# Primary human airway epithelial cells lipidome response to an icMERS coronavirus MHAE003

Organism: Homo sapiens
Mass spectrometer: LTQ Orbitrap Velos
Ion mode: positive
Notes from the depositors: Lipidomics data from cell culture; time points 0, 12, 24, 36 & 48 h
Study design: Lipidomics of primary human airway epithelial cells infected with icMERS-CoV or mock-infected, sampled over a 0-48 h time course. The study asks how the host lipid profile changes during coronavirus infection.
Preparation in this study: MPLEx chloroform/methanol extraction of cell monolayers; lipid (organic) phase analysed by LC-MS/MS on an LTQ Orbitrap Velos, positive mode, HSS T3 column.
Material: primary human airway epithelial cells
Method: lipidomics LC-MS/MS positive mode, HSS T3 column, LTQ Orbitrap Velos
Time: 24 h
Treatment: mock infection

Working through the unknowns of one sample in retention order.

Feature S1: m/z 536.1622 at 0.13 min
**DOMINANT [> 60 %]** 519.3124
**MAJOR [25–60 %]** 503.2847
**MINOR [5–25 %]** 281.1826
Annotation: Best ion formula, uncertain: C26H26F4N3O3S+. This scan alone may not settle the call. Some main peaks are unassigned, so the spectrum may be mixed.

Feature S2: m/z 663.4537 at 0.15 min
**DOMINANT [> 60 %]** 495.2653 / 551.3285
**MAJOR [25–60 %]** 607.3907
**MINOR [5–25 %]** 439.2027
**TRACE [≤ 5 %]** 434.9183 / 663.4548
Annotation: Likely Tris(2,4-di-tert-butylphenyl)phosphate, CC(C)(C)c1ccc(OP(=O)(Oc2ccc(C(C)(C)C)cc2C(C)(C)C)Oc2ccc(C(C)(C)C)cc2C(C)(C)C)c(C(C)(C)C)c1 (C42H63O4P, [M+H]+).
Annotated peaks: 439.2027 = C26H32O4P+; 495.2653 = C30H40O4P+; 551.3285 = C34H48O4P+; 607.3907 = C38H56O4P+ (C4H8 lost); 663.4548 = C42H64O4P+ (precursor)
Candidates for C42H63O4P [M+H]+, with the chance of each: Tris(2,4-di-tert-butylphenyl)phosphate, CC(C)(C)c1ccc(OP(=O)(Oc2ccc(C(C)(C)C)cc2C(C)(C)C)Oc2ccc(C(C)(C)C)cc2C(C)(C)C)c(C(C)(C)C)c1: 80%; tris(3,5-ditert-butylphenyl) phosphate, CC(C)(C)c1cc(OP(=O)(Oc2cc(C(C)(C)C)cc(C(C)(C)C)c2)Oc2cc(C(C)(C)C)cc(C(C)(C)C)c2)cc(C(C)(C)C)c1: 4%; none of these: 16%

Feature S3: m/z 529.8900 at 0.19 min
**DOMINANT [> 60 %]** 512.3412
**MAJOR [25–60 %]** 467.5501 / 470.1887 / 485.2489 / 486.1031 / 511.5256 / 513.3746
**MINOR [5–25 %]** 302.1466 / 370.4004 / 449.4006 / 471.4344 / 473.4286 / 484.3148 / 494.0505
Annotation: Reads as inorganic or metal-containing ion. This scan alone may not settle the call.

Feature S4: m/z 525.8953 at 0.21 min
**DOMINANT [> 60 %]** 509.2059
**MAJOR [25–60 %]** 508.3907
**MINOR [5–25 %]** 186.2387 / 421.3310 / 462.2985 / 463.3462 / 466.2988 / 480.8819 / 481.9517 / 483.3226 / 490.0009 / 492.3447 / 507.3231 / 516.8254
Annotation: Reads as inorganic or metal-containing ion. This scan alone may not settle the call.

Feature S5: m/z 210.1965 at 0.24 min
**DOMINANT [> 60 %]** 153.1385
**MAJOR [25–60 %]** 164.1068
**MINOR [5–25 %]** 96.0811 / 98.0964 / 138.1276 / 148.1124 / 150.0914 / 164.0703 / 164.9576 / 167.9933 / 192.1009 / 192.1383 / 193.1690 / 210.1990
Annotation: Ion C12H24N3+, likely [M+H]+ of C12H23N3; structure open. This scan alone may not settle the call.
Annotated peaks: 96.0811 = C6H10N+; 98.0964 = C6H12N+; 138.1276 = C9H16N+ (C3H8N2 lost); 153.1385 = C9H17N2+ (C3H7N lost); 193.1690 = C12H21N2+ (NH3 lost)

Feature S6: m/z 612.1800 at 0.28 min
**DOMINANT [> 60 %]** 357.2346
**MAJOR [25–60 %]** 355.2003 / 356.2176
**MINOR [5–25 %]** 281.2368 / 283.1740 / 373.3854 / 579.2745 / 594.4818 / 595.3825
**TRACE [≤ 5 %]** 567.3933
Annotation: Reads as siloxane background ion. This scan alone may not settle the call.

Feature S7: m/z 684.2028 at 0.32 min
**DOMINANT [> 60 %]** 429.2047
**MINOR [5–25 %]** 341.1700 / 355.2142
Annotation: Reads as siloxane background ion. This scan alone may not settle the call.

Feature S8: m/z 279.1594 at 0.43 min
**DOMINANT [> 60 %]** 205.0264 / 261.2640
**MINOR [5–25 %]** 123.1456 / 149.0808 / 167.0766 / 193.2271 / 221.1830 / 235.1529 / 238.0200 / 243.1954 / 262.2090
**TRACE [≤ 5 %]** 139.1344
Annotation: Best ion formula, uncertain: C16H23O4+. This scan alone may not settle the call. Some main peaks are unassigned, so the spectrum may be mixed.

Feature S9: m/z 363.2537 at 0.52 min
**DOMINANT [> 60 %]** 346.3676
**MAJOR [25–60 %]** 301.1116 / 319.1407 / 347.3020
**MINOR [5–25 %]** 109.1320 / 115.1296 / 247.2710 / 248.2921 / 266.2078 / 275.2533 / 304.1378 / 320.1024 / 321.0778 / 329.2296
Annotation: Best ion formula, uncertain: C22H35O4+. This scan alone may not settle the call. Some main peaks are unassigned, so the spectrum may be mixed.

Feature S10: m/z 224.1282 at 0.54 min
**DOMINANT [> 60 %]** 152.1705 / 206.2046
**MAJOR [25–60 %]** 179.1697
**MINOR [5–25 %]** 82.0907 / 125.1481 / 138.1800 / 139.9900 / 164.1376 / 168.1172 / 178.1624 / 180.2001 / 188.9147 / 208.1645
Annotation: Best ion formula, uncertain: C12H18NO3+. This scan alone may not settle the call. Some main peaks are unassigned, so the spectrum may be mixed.

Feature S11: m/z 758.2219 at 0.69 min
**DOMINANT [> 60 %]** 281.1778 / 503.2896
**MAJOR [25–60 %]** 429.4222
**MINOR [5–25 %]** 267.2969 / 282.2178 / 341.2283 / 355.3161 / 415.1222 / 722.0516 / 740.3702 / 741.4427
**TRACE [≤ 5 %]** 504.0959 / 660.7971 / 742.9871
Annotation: Reads as siloxane background ion. This scan alone may not settle the call.

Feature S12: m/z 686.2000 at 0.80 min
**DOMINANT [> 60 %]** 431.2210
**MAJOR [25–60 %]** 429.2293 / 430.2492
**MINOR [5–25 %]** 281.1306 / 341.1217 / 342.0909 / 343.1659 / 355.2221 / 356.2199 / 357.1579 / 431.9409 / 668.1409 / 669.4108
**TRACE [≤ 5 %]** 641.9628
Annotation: Reads as siloxane background ion. This scan alone may not settle the call.

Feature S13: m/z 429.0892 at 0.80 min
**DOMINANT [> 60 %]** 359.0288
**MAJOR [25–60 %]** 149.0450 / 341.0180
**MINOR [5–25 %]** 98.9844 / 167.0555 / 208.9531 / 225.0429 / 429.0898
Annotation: Reads as siloxane background ion.

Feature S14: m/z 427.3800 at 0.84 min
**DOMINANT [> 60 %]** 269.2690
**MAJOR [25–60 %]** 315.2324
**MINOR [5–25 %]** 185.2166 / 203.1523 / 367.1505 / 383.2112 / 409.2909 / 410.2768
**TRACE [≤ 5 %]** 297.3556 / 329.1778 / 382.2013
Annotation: Best ion formula, uncertain: C26H51O4+. This scan alone may not settle the call.

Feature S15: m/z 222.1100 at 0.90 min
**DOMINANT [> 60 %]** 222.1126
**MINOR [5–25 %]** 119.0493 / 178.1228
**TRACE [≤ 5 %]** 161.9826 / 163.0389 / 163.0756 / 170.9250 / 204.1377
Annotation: Ion C12H16NO3+, likely [M+H]+ of C12H15NO3; structure open.
Annotated peaks: 119.0493 = C8H7O+; 163.0389 = C9H7O3+ (C3H9N lost); 163.0756 = C10H11O2+ (C2H5NO lost); 178.1228 = C11H16NO+ (CO2 lost); 222.1126 = C12H16NO3+ (precursor)
